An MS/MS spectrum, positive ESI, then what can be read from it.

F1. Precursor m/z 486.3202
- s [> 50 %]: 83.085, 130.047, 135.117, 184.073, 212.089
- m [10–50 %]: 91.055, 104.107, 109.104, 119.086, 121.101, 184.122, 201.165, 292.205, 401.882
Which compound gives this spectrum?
Low-mass fragments fit 135.117 C10H15+, 121.101 C9H13+, 119.086 C9H11+, 104.107 C5H14NO+, 91.055 C7H7+, 83.085 C6H11+. Commonly read as 104.107 (choline), 91.055 (benzyl or tropylium), though other structures fit.
